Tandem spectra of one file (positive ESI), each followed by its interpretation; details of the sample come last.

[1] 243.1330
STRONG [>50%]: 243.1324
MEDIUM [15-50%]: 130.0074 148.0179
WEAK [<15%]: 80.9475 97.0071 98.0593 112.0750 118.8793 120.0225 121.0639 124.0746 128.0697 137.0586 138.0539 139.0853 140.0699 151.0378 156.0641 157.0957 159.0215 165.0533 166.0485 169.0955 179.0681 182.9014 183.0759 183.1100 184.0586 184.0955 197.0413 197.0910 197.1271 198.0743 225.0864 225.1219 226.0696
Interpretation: Tentative composition C11H19N2O4+. tR 43 s.

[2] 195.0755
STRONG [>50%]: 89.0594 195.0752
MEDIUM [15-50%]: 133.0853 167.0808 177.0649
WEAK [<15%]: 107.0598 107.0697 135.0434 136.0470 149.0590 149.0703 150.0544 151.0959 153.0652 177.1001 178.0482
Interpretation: Ion C9H11N2O3+, likely [M+H]+ of C9H10N2O3; structure open. tR 65 s.

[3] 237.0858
STRONG [>50%]: 237.0871 [C11H13N2O4+ precursor]
MEDIUM [15-50%]: 146.0593 [C9H8NO+] 219.0761 [C11H11N2O3+]
WEAK [<15%]: 83.0489 [C5H7O+] 86.0598 [C4H8NO+] 91.0538 [C7H7+] 100.0751 [C5H10NO+] 101.0592 [C5H9O2+] 135.0433 [C8H7O2+] 138.0542 [C7H8NO2+] 147.0910 [C9H11N2+] 160.0678 163.0383 [C9H7O3+] 163.0746 [C10H11O2+] 164.0695 [C9H10NO2+] 165.0653 [C8H9N2O2+] 166.0857 [C9H12NO2+] 173.0705 [C10H9N2O+] 175.0858 [C10H11N2O+] 177.0658 [C9H9N2O2+] 177.1017 178.0487 [C9H8NO3+] 178.0846 [C10H12NO2+] 191.0313 191.0809 [C10H11N2O2+] 191.1172 192.0645 [C10H10NO3+] 193.0960 [C10H13N2O2+] 193.1328 201.0650 [C11H9N2O2+] 209.0916 [C10H13N2O3+] 209.1388 219.0395 219.1107 220.0584 220.0963
Interpretation: Ion C11H13N2O4+, likely [M+H]+ of C11H12N2O4; structure open. Confidence 0.84. tR 57 s.
Possible structures for C11H12N2O4 [M+H]+ (probability): Formylkynurenine, NC(CC(=O)c1ccccc1NC=O)C(=O)O, p=0.14; O=C(O)C1CC2(O)c3cccc(O)c3NC2N1, p=0.07; other, p=0.79

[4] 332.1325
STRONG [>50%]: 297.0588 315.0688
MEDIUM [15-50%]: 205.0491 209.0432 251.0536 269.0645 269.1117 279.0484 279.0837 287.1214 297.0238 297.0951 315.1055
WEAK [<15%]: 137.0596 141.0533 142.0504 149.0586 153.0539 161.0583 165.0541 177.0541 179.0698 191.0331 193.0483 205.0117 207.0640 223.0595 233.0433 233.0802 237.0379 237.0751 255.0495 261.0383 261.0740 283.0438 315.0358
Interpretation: Neutral losses: NH3 to 315.1055, H2O + NH3 to 297.0951. By mass alone: 153.0539 C8H9O3+, 137.0596 C8H9O2+. tR 48 s.

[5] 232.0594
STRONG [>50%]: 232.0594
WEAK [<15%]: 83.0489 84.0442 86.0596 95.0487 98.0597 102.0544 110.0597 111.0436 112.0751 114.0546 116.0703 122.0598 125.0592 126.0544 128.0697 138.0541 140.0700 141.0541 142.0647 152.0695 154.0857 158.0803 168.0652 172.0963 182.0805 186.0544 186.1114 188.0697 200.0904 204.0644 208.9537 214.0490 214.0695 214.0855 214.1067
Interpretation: Tentative composition C12H10NO4+. tR 54 s.

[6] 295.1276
STRONG [>50%]: 295.1282 [C14H19N2O5+ precursor]
MEDIUM [15-50%]: 277.1166 [C14H17N2O4+]
WEAK [<15%]: 80.9475 84.0441 [C4H6NO+] 85.0280 [C4H5O2+] 100.0752 [C5H10NO+] 122.0704 123.0788 124.8964 125.0586 [C7H9O2+] 126.0544 [C6H8NO2+] 133.0645 [C9H9O+] 138.0544 [C7H8NO2+] 140.0701 [C7H10NO2+] 144.0647 [C6H10NO3+] 152.0700 [C8H10NO2+] 158.0801 [C7H12NO3+] 161.0589 [C10H9O2+] 182.0809 [C9H12NO3+] 186.0744 [C8H12NO4+] 205.0967 [C11H13N2O2+] 212.8220 218.1020 [C9H16NO5+] 231.1117 [C13H15N2O2+] 233.1276 [C13H17N2O2+] 235.1063 [C12H15N2O3+] 236.0522 249.0859 [C12H13N2O4+] 250.0698 [C12H12NO5+] 250.1060 [C13H16NO4+] 251.1031 251.1380 [C13H19N2O3+] 259.1042 263.1002 277.0801 277.1502
Interpretation: Ion C14H19N2O5+, likely [M+H]+ of C14H18N2O5; structure open. Confidence 0.71. tR 42 s.

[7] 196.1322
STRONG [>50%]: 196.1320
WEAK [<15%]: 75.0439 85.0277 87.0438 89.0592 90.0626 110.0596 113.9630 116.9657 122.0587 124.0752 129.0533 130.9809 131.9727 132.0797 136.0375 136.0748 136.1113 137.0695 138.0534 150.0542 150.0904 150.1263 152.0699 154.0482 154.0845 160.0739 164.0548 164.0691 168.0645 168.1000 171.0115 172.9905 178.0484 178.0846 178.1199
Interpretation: Ion formula C11H18NO2+; adduct and structure open. tR 58 s.

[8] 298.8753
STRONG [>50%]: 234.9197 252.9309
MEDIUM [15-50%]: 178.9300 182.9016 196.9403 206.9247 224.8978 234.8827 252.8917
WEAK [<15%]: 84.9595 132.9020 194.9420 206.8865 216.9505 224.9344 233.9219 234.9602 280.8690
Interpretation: Likely inorganic or metal-containing ion. Confidence 0.80. tR 34 s.

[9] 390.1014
STRONG [>50%]: 100.1117 355.0641 [C15H15O10+]
MEDIUM [15-50%]: 205.0486 [C11H9O4+] 235.0594 [C12H11O5+] 291.0482 [C14H11O7+] 291.0847 309.0591 [C14H13O8+] 309.0945 319.0797 327.0695 [C14H15O9+] 337.0534 [C15H13O9+] 337.0903 355.1013
WEAK [<15%]: 140.0702 149.0598 [C9H9O2+] 163.0382 [C9H7O3+] 191.0326 [C10H7O4+] 191.0689 [C11H11O3+] 203.0703 [C12H11O3+] 207.0648 [C11H11O4+] 217.0483 [C12H9O4+] 219.0633 [C12H11O4+] 221.0448 233.0437 [C12H9O5+] 249.0365 249.0747 [C13H13O5+] 263.0536 [C13H11O6+] 267.0488 [C12H11O7+] 281.0623 295.0442 [C13H11O8+] 309.0266 319.0423 323.0405 341.0483 [C14H13O10+] 355.0250 373.0730
Interpretation: Ion formula C15H20NO11+; adduct and structure open. A better scan would help confirm this. Confidence 0.95. tR 74 s.

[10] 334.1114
STRONG [>50%]: 281.0637 [C13H13O7+] 299.0740 [C13H15O8+]
MEDIUM [15-50%]: 100.1116 165.0539 [C9H9O3+] 167.0698 [C9H11O3+] 193.0487 [C10H9O4+] 207.0276 [C10H7O5+] 207.0643 [C11H11O4+] 211.0587 [C10H11O5+] 221.0435 [C11H9O5+] 225.0757 [C11H13O5+] 235.0592 [C12H11O5+] 239.0537 [C11H11O6+] 253.0322 253.0695 [C12H13O6+] 257.0643 [C11H13O7+] 263.0528 271.0431 [C11H11O8+] 271.0801 [C12H15O7+] 281.0277 281.0995 285.0592 [C12H13O8+] 299.0377 299.1100 317.0849 [C13H17O9+]
WEAK [<15%]: 95.0489 [C6H7O+] 111.0435 [C6H7O2+] 139.0383 [C7H7O3+] 149.0591 [C9H9O2+] 153.0540 [C8H9O3+] 177.0542 [C10H9O3+] 179.0694 [C10H11O3+] 181.0489 [C9H9O4+] 191.0697 [C11H11O3+] 225.0379 [C10H9O6+] 267.0486 [C12H11O7+]
Interpretation: Ion C13H20NO9+, likely [M+NH4]+ of C13H16O9; structure open. Confidence 0.84. tR 62 s.

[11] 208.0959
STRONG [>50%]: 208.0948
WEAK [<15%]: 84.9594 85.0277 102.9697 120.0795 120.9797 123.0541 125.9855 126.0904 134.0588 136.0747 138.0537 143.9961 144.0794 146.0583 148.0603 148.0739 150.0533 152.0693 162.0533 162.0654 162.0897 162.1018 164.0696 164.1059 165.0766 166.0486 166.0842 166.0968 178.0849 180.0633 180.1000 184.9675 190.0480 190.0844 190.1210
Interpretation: Ion formula C11H14NO3+; adduct and structure open. A better scan would help confirm this. tR 60 s.

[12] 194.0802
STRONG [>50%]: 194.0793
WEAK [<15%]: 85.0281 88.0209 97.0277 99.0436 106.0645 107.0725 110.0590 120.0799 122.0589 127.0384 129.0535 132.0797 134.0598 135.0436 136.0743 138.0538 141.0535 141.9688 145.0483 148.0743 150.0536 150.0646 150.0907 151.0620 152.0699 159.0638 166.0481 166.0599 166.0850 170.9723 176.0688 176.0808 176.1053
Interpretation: Neutral losses: H2O to 176.0688, C2H2O to 152.0699, CO2 to 150.0907, CH2O2 to 148.0743. By mass alone: 166.0599 C7H8N3O2+, 152.0699 C8H10NO2+, 150.0907 C9H12NO+, 127.0384 C6H7O3+, 120.0799 C8H10N+, 106.0645 C7H8N+, 99.0436 C5H7O2+, 97.0277 C5H5O2+, 85.0281 C4H5O2+. tR 53 s.

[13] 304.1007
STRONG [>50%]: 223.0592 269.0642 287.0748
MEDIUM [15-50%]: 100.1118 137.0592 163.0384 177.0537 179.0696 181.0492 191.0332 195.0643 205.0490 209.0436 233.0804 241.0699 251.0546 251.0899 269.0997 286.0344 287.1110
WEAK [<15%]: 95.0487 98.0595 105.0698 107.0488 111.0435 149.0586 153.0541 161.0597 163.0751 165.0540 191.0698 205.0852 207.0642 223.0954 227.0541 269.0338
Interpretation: Neutral losses: NH3 to 287.0748, H2O + NH3 to 269.0642. Ranked ion formulas (unconfirmed): C12H18NO8+, score 0.76. Assuming C12H18NO8+: assigned ions: 287.0748 C12H15O8+, 269.0642 C12H13O7+, 251.0546 C12H11O6+, 241.0699 C11H13O6+, 227.0541 C10H11O6+, 223.0592 C11H11O5+, 209.0436 C10H9O5+, 207.0642 C11H11O4+, 205.0490 C11H9O4+, 195.0643 C10H11O4+, 191.0698 C11H11O3+, 191.0332 C10H7O4+, 181.0492 C9H9O4+, 179.0696 C10H11O3+, 177.0537 C10H9O3+, 165.0540 C9H9O3+, 163.0751 C10H11O2+, 163.0384 C9H7O3+, 161.0597 C10H9O2+, 153.0541 C8H9O3+, 149.0586 C9H9O2+, 137.0592 C8H9O2+, 111.0435 C6H7O2+, 107.0488 C7H7O+, 105.0698 C8H9+, 95.0487 C6H7O+. tR 75 s.

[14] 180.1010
STRONG [>50%]: 180.1016 [C10H14NO2+ precursor]
WEAK [<15%]: 80.0494 [C5H6N+] 108.0799 [C7H10N+] 110.0342 110.0595 [C6H8NO+] 120.0804 [C8H10N+] 121.0877 [C8H11N+•] 124.0387 [C6H6NO2+] 124.0750 [C7H10NO+] 134.0595 [C8H8NO+] 134.0957 [C9H12N+] 135.1037 136.0753 [C8H10NO+] 136.0866 137.0823 138.0555 138.0909 [C8H12NO+] 148.0753 [C9H10NO+] 152.0337 152.0698 [C8H10NO2+] 162.0541 162.0905 [C10H12NO+]
Interpretation: Ion C10H14NO2+, likely [M+H]+ of C10H13NO2; structure open. Confidence 0.88. tR 65 s.
Possible structures for C10H13NO2 [M+H]+ (probability): fusaric acid, CCCCc1ccc(C(=O)O)nc1, p=0.08; 3-(5-ethyl-2-pyridinyl)propanoic acid, CCc1ccc(CCC(=O)O)nc1, p=0.04; other, p=0.88

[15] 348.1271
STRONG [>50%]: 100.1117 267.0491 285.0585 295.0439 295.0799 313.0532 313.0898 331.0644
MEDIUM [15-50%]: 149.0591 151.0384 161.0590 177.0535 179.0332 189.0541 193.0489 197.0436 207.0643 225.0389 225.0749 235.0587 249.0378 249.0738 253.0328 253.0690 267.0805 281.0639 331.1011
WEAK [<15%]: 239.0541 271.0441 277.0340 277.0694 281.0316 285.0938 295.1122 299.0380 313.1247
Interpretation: Tentative composition C15H18N5O5+. tR 76 s.

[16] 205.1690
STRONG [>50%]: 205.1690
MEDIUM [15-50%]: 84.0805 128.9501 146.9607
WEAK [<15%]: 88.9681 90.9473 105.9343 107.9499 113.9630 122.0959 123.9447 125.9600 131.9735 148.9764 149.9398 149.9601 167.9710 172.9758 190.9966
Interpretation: By mass alone: 122.0959 C8H12N+, 84.0805 C5H10N+. Commonly read as 84.0805 (lysine or pipecolate immonium), though other structures fit. tR 49 s.

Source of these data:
Source given for the study: environmental samples
Acquired on: Q Exactive
Study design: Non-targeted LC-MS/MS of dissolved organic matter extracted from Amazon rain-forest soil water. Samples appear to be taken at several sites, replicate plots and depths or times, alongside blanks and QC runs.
Extract: solid phase extraction (PPL), methanol
Method: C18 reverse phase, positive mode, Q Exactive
Material: soil dissolved organic matter
Title: Soil DOM
